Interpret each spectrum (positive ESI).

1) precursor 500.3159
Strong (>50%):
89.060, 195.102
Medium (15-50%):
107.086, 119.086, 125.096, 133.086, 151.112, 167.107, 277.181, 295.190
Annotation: Best ion formula, uncertain: C26H47NO6P+. Another ion of the same compound would help confirm this. Estimated probability 0.60. Eluted at 311 s.
Peaks:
  277.181 C17H25O3+
  195.102 C11H15O3+
  167.107 C10H15O2+
  151.112 C10H15O+
  125.096 C8H13O+
  119.086 C9H11+
  107.086 C8H11+

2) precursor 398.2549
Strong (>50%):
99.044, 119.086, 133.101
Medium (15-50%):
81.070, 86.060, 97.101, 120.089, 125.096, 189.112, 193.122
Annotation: Best ion formula, uncertain: C21H36NO6+. Estimated probability 0.63. Eluted at 312 s.
Peaks:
  193.122 C12H17O2+
  189.112 C9H17O4+
  133.101 C10H13+
  125.096 C8H13O+
  119.086 C9H11+
  99.044 C5H7O2+
  97.101 C7H13+
  81.070 C6H9+

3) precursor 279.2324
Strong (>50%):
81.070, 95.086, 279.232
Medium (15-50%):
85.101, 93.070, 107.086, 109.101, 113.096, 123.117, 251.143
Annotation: Probably FA 18:3, C18H30O2, as [M+H]+. Estimated probability 0.81. Eluted at 312 s.
Peaks:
  279.232 C18H31O2+ (precursor)
  123.117 C9H15+ loss of C9H16O2
  113.096 C7H13O+ loss of C11H18O
  109.101 C8H13+ loss of C10H18O2
  107.086 C8H11+ loss of C10H20O2
  95.086 C7H11+ loss of C11H20O2
  93.070 C7H9+ loss of C11H22O2
  85.101 C6H13+ loss of C12H18O2
  81.070 C6H9+ loss of C12H22O2

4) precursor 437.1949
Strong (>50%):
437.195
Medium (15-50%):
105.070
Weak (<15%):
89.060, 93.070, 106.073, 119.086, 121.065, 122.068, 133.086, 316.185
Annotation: Likely formula C21H34O7 ([M+K]+, ion C21H34KO7+). A better scan would help confirm this. Estimated probability 0.75. Eluted at 313 s.
Peaks:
  437.195 C21H34KO7+ (precursor)
  133.086 C6H13O3+
  121.065 C8H9O+
  119.086 C9H11+
  105.070 C8H9+
  93.070 C7H9+
  89.060 C4H9O2+

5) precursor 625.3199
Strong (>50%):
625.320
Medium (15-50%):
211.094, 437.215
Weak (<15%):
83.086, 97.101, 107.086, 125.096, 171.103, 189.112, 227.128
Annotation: Best ion formula, uncertain: C30H50NaO12+. Eluted at 313 s.
Peaks:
  625.320 C30H50NaO12+ (precursor)
  437.215 C21H34NaO8+ loss of C9H16O4
  227.128 C12H19O4+
  211.094 C9H16NaO4+
  189.112 C9H17O4+
  171.103 C9H15O3+
  125.096 C8H13O+
  107.086 C8H11+
  97.101 C7H13+
  83.086 C6H11+

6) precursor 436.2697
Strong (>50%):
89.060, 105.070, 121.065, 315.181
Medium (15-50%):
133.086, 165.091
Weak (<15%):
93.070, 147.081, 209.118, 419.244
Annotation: Precursor loses NH3 to 419.244. Tentative formulas, best first: C24H38NO6+, score 0.89. The first would be C24H34O6 as [M+NH4]+. If C24H38NO6+: assigned ions: 419.244 C24H35O6+, 315.181 C16H27O6+, 209.118 C12H17O3+, 165.091 C10H13O2+, 147.081 C10H11O+, 121.065 C8H9O+, 105.070 C8H9+, 93.070 C7H9+. Eluted at 314 s.

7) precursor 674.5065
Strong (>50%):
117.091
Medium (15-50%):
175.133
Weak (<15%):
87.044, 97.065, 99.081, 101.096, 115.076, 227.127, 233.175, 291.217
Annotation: [M+NH4]+ of C33H68O12, probably PPG (11), CC(O)COC(C)COC(C)COC(C)COC(C)COC(C)COC(C)COC(C)COC(C)COC(C)COC(C)CO. Likely class: Organooxygen compounds. Estimated probability 0.71. Eluted at 314 s.
Peaks:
  233.175 C12H25O4+
  175.133 C9H19O3+
  117.091 C6H13O2+
  115.076 C6H11O2+
  99.081 C6H11O+
Structure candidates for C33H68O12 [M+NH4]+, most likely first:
  PPG (11), CC(O)COC(C)COC(C)COC(C)COC(C)COC(C)COC(C)COC(C)COC(C)COC(C)COC(C)CO, p=0.71
  something else, p=0.29

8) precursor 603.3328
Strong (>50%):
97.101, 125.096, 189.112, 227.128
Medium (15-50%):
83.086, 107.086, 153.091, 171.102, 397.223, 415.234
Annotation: Tentative formulas, best first: C37H47O7+, score 0.86. The first would be C37H46O7 as [M+H]+. If C37H47O7+: fragment formulas: 397.223 C21H33O7+, 227.128 C12H19O4+, 189.112 C9H17O4+, 171.102 C9H15O3+, 153.091 C9H13O2+, 125.096 C8H13O+, 107.086 C8H11+, 97.101 C7H13+, 83.086 C6H11+. Eluted at 314 s.

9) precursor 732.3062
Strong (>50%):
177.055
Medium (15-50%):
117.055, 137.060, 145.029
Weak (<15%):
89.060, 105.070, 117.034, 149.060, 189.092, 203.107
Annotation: [M+NH4]+ of C40H42O12; best candidate, uncertain: COc1cc(C=CC(=O)OCC(Cc2ccc(O)c(OC)c2)C(COC(=O)C=Cc2ccc(O)c(OC)c2)Cc2ccc(O)c(OC)c2)ccc1O. Likely class: Dibenzylbutane lignans. Estimated probability 0.63. Eluted at 316 s.
Peaks:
  177.055 C10H9O3+
  145.029 C9H5O2+
  137.060 C8H9O2+
  117.055 C5H9O3+
  117.034 C8H5O+
Structure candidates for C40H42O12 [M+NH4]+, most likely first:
  COc1cc(C=CC(=O)OCC(Cc2ccc(O)c(OC)c2)C(COC(=O)C=Cc2ccc(O)c(OC)c2)Cc2ccc(O)c(OC)c2)ccc1O, p=0.63
  COc1ccc(C=CC(=O)OCC(Cc2ccc(O)c(OC)c2)C(COC(=O)C=Cc2ccc(O)c(OC)c2)Cc2ccc(O)c(OC)c2)cc1O, p=0.07
  something else, p=0.30

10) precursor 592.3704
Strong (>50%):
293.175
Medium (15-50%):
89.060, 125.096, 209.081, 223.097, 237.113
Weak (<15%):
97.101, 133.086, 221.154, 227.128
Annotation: Best ion formula, uncertain: C29H54NO11+. Estimated probability 0.71. Eluted at 318 s.
Peaks:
  293.175 C17H25O4+
  237.113 C13H17O4+
  227.128 C12H19O4+
  223.097 C12H15O4+
  221.154 C14H21O2+
  209.081 C11H13O4+
  133.086 C6H13O3+
  125.096 C8H13O+
  97.101 C7H13+
  89.060 C4H9O2+

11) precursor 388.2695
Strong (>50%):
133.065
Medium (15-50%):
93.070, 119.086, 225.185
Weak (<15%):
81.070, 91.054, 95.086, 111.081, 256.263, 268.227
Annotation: Composition C20H38NO6+; not identified further. A better scan would help confirm this. Estimated probability 0.90. Eluted at 318 s.
Peaks:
  268.227 C16H30NO2+ loss of C4H8O4
  256.263 C16H34NO+ loss of C4H4O5
  225.185 C14H25O2+ loss of C6H13NO4
  133.065 C9H9O+
  119.086 C9H11+
  111.081 C7H11O+
  95.086 C7H11+
  93.070 C7H9+
  91.054 C7H7+
  81.070 C6H9+

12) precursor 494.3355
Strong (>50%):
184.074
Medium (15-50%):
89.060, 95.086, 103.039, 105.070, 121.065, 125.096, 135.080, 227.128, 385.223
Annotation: Fragments with one fitting formula: 135.080 C9H11O+, 125.096 C8H13O+, 121.065 C8H9O+, 105.070 C8H9+, 103.039 C4H7O3+, 95.086 C7H11+, 89.060 C4H9O2+. Possible markers: 89.060 (polyethylene glycol unit). Eluted at 318 s.

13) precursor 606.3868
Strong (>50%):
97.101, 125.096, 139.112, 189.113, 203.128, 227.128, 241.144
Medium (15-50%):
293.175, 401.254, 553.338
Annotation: Best ion formula, uncertain: C30H56NO11+. Eluted at 319 s.
Peaks:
  553.338 C30H49O9+ loss of 2 H2O + NH3
  401.254 C21H37O7+
  293.175 C17H25O4+
  241.144 C13H21O4+
  227.128 C12H19O4+
  203.128 C10H19O4+
  189.113 C9H17O4+
  139.112 C9H15O+
  125.096 C8H13O+
  97.101 C7H13+

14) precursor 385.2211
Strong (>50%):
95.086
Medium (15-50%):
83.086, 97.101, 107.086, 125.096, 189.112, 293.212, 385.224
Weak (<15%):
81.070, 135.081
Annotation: Fragments with one fitting formula: 135.081 C9H11O+, 125.096 C8H13O+, 107.086 C8H11+, 97.101 C7H13+, 95.086 C7H11+, 83.086 C6H11+, 81.070 C6H9+. Tentative formulas, best first: C20H33O7+, score 0.34. Eluted at 319 s.

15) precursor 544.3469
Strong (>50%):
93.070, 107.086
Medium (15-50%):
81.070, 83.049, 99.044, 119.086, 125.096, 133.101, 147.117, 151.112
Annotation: Fragments with one fitting formula: 151.112 C10H15O+, 147.117 C11H15+, 133.101 C10H13+, 125.096 C8H13O+, 119.086 C9H11+, 107.086 C8H11+, 99.044 C5H7O2+, 93.070 C7H9+, 83.049 C5H7O+, 81.070 C6H9+. Tentative formulas, best first: C32H50NO4S+, score 0.48; C28H50NO9+, score 0.11. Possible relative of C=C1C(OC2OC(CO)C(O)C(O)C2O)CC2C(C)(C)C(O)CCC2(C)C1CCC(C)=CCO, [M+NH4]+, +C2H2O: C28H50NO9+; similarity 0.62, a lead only. Eluted at 320 s.

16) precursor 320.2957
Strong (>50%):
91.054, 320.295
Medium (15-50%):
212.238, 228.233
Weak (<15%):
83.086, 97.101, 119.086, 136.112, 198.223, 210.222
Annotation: Likely formula C21H38NO ([M]+, ion C21H38NO+). Likely class: Benzene and substituted derivatives. Estimated probability 0.91. Eluted at 320 s.
Peaks:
  320.295 C21H38NO+ (precursor)
  228.233 C14H30NO+ loss of C7H8
  212.238 C14H30N+ loss of C7H8O
  91.054 C7H7+
Structure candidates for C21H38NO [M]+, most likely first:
  benzyl-(12-hydroxydodecyl)-dimethylazanium, C[N+](C)(CCCCCCCCCCCCO)Cc1ccccc1, p=0.30
  benzyl-(2-hydroxydodecyl)-dimethylazanium, CCCCCCCCCCC(O)C[N+](C)(C)Cc1ccccc1, p=0.12
  benzyl-(11-hydroxydodecyl)-dimethylazanium, CC(O)CCCCCCCCCC[N+](C)(C)Cc1ccccc1, p=0.10
  something else, p=0.48

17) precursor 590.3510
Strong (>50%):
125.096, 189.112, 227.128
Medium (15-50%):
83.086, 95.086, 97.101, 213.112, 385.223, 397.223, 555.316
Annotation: Fragments with one fitting formula: 125.096 C8H13O+, 97.101 C7H13+, 95.086 C7H11+, 83.086 C6H11+. Eluted at 321 s.

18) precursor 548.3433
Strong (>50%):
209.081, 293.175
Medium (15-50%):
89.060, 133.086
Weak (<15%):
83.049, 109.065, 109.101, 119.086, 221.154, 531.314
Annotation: Best ion formula, uncertain: C27H50NO10+. This spectrum alone may not be enough to confirm it. Estimated probability 0.61. Eluted at 321 s.
Peaks:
  293.175 C17H25O4+
  221.154 C14H21O2+
  209.081 C11H13O4+
  133.086 C6H13O3+
  119.086 C9H11+
  109.101 C8H13+
  109.065 C7H9O+
  89.060 C4H9O2+
  83.049 C5H7O+
Structure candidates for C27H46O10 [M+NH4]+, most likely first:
  CCCCCC=CCC=CCCCCCCCC(=O)OCC(O)COC1OC(C(=O)O)C(O)C(O)C1O, p=0.11
  something else, p=0.89

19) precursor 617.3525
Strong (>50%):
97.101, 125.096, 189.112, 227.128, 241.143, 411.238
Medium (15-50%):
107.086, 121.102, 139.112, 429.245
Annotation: Best ion formula, uncertain: C31H53O12+. Eluted at 323 s.
Peaks:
  411.238 C22H35O7+
  241.143 C13H21O4+
  227.128 C12H19O4+
  189.112 C9H17O4+
  139.112 C9H15O+
  125.096 C8H13O+
  121.102 C9H13+
  107.086 C8H11+
  97.101 C7H13+

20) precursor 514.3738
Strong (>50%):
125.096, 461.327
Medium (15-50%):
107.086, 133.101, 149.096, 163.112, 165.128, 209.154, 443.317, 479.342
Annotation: Best ion formula, uncertain: C28H52NO7+. Another ion of the same compound would help confirm this. Estimated probability 0.56. Eluted at 323 s.
Peaks:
  461.327 C28H45O5+ loss of 2 H2O + NH3
  443.317 C28H43O4+ loss of H9NO3
  209.154 C13H21O2+
  165.128 C11H17O+
  163.112 C11H15O+
  149.096 C10H13O+
  133.101 C10H13+
  125.096 C8H13O+
  107.086 C8H11+

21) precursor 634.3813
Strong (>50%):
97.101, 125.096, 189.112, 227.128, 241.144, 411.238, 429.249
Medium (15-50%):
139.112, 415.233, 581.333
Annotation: Best ion formula, uncertain: C31H56NO12+. Eluted at 324 s.
Peaks:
  581.333 C31H49O10+ loss of 2 H2O + NH3
  429.249 C22H37O8+
  415.233 C21H35O8+
  411.238 C22H35O7+
  241.144 C13H21O4+
  227.128 C12H19O4+
  189.112 C9H17O4+
  139.112 C9H15O+
  125.096 C8H13O+
  97.101 C7H13+

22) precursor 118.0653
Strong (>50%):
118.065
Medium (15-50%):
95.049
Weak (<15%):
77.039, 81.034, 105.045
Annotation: Best ion formula, uncertain: C8H8N+. Eluted at 324 s.

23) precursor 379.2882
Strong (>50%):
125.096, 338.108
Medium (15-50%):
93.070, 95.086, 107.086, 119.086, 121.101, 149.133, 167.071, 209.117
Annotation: Fragments with one fitting formula: 149.133 C11H17+, 125.096 C8H13O+, 121.101 C9H13+, 119.086 C9H11+, 107.086 C8H11+, 95.086 C7H11+, 93.070 C7H9+. Eluted at 325 s.

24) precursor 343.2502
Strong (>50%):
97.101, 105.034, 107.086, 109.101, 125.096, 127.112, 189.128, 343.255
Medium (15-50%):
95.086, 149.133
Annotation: Best ion formula, uncertain: C19H35O5+. Estimated probability 0.59. Eluted at 326 s.
Peaks:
  149.133 C11H17+ loss of C8H18O5
  127.112 C8H15O+
  125.096 C8H13O+
  109.101 C8H13+
  107.086 C8H11+
  105.034 C7H5O+
  97.101 C7H13+
  95.086 C7H11+

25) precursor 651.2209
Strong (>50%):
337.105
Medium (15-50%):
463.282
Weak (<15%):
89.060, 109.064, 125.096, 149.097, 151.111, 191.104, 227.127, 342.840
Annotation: Best ion formula, uncertain: C36H36NaO10+. Estimated probability 0.72. Eluted at 327 s.
Peaks:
  337.105 C18H18NaO5+
  227.127 C12H19O4+
  191.104 C10H16NaO2+
  151.111 C10H15O+
  149.097 C10H13O+
  125.096 C8H13O+
  109.064 C7H9O+

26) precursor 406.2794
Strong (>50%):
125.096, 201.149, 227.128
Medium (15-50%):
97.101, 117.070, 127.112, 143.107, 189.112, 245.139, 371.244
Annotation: Best ion formula, uncertain: C20H40NO7+. Eluted at 327 s.
Peaks:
  371.244 C20H35O6+ loss of H2O + NH3
  245.139 C12H21O5+ loss of C8H19NO2
  201.149 C11H21O3+
  189.112 C9H17O4+
  143.107 C8H15O2+
  127.112 C8H15O+
  125.096 C8H13O+
  117.070 C9H9+
  97.101 C7H13+

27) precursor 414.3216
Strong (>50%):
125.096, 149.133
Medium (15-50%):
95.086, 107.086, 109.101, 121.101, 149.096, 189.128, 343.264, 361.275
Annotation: Tentative formulas, best first: C23H44NO5+, score 0.84. If C23H44NO5+: peaks explained: 361.275 C23H37O3+, 343.264 C23H35O2+, 189.128 C13H17O+, 149.133 C11H17+, 149.096 C10H13O+, 125.096 C8H13O+, 121.101 C9H13+, 109.101 C8H13+, 107.086 C8H11+, 95.086 C7H11+. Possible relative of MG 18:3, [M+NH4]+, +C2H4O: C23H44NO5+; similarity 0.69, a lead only. Eluted at 327 s.

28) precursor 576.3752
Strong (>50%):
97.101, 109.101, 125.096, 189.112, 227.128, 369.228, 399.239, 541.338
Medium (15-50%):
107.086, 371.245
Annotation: Best ion formula, uncertain: C29H54NO10+. Eluted at 328 s.
Peaks:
  541.338 C29H49O9+ loss of H2O + NH3
  399.239 C21H35O7+ loss of C8H19NO3
  371.245 C20H35O6+
  369.228 C20H33O6+
  227.128 C12H19O4+
  189.112 C9H17O4+
  125.096 C8H13O+
  109.101 C8H13+
  107.086 C8H11+
  97.101 C7H13+

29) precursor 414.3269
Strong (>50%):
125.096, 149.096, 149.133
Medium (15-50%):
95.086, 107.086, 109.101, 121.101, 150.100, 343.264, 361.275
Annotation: Fragments with one fitting formula: 149.133 C11H17+, 149.096 C10H13O+, 125.096 C8H13O+, 121.101 C9H13+, 109.101 C8H13+, 107.086 C8H11+, 95.086 C7H11+. Eluted at 328 s.

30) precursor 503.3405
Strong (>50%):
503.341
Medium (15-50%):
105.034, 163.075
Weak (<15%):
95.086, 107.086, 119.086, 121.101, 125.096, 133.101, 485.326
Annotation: Fragments with one fitting formula: 133.101 C10H13+, 125.096 C8H13O+, 121.101 C9H13+, 119.086 C9H11+, 107.086 C8H11+, 95.086 C7H11+. Tentative formulas, best first: C27H51O6S+, score 0.30. Eluted at 330 s.

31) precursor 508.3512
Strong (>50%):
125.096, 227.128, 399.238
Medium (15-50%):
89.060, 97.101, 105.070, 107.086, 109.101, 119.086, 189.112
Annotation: Fragments with one fitting formula: 119.086 C9H11+, 109.101 C8H13+, 107.086 C8H11+, 105.070 C8H9+, 97.101 C7H13+, 89.060 C4H9O2+. Possible markers: 89.060 (polyethylene glycol unit). Tentative formulas, best first: C25H50NO9+, score 0.14. Eluted at 330 s.

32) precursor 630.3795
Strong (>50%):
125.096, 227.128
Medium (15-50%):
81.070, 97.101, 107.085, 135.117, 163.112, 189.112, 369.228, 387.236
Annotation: Tentative formulas, best first: C39H52NO6+, score 0.51. If C39H52NO6+: peaks explained: 369.228 C20H33O6+, 227.128 C12H19O4+, 189.112 C9H17O4+, 163.112 C11H15O+, 135.117 C10H15+, 125.096 C8H13O+, 107.085 C8H11+, 97.101 C7H13+, 81.070 C6H9+. Eluted at 330 s.

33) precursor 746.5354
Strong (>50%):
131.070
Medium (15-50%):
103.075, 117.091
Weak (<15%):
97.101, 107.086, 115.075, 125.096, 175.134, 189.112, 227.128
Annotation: Tentative formulas, best first: C40H77NO9P+, score 0.66; C47H72NO6+, score 0.21. The first would be C40H76NO9P as [M+H]+. If C40H77NO9P+: assigned ions: 227.128 C12H19O4+, 189.112 C9H17O4+, 175.134 C9H19O3+, 131.070 C6H11O3+, 125.096 C8H13O+, 117.091 C6H13O2+, 103.075 C5H11O2+, 97.101 C7H13+. Eluted at 330 s.

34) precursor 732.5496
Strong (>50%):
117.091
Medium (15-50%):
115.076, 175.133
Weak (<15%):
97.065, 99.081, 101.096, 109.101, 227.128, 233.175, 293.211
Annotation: [M+NH4]+ of C36H74O13; best candidate, uncertain: PPG (12), CC(O)COC(C)COC(C)COC(C)COC(C)COC(C)COC(C)COC(C)COC(C)COC(C)COC(C)COC(C)CO. Likely class: Organooxygen compounds. Estimated probability 0.69. Eluted at 331 s.
Peaks:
  233.175 C12H25O4+
  227.128 C12H19O4+
  175.133 C9H19O3+
  117.091 C6H13O2+
  115.076 C6H11O2+
  101.096 C6H13O+
  99.081 C6H11O+
  97.065 C6H9O+
Structure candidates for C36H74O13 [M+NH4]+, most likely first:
  PPG (12), CC(O)COC(C)COC(C)COC(C)COC(C)COC(C)COC(C)COC(C)COC(C)COC(C)COC(C)COC(C)CO, p=0.69
  OCCCOCCCOCCCOCCCOCCCOCCCOCCCOCCCOCCCOCCCOCCCOCCCO, p=0.05
  something else, p=0.26

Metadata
Organism listed for the study: Homo sapiens
MS platform: Q Exactive
This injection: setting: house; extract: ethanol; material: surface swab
Title: Homechem LCMS data
Tags: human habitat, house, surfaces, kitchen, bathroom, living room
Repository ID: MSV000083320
